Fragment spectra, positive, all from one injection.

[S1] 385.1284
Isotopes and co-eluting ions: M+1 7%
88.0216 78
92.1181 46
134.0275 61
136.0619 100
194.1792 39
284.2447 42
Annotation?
[M+H]+ of C14H20N6O5S, probably S-adenosylhomocysteine, Nc1ncnc2c1ncn2C1OC(CSCCC(N)C(=O)O)C(O)C1O. Likely class: 5'-deoxyribonucleosides. Confidence 0.80. Elutes at 567 s. Energy setting: 50.
Fragment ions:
- m/z 136.0619 C5H6N5+ protonated adenine
- m/z 134.0275 C4H8NO2S+ (piece *SCCC(N)C(=O)O)
- m/z 88.0216 C3H6NS+
Possible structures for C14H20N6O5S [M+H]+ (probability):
- 0.80 S-adenosylhomocysteine, Nc1ncnc2c1ncn2C1OC(CSCCC(N)C(=O)O)C(O)C1O
- 0.20 something else

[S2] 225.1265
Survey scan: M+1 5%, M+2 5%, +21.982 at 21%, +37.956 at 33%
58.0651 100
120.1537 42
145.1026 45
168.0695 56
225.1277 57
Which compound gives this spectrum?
Tentative composition C8H21N2O3S+. Confidence 0.63. Elutes at 567 s. Energy setting: 50.
Fragment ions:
- m/z 225.1277 C8H21N2O3S+ (precursor)
- m/z 168.0695 C5H14NO3S+ (loss of C3H7N)
- m/z 58.0651 C3H8N+

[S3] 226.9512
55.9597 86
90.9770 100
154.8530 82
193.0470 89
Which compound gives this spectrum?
Reads as inorganic or metal-containing ion. Confidence 0.65. Elutes at 567 s. Energy setting: 50.

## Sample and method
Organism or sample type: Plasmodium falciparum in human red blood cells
Instrument: Thermo Orbitrap Exploris 240
Sample metadata: material: red blood cells; health: infected; strain: PfD7-GFP; treatment: vehicle (DMSO); time: 8 h; chromatography: HILIC; Atlantis Premier BEH Z-HILIC (100 x 2.1mm, 1.7um)
Dataset: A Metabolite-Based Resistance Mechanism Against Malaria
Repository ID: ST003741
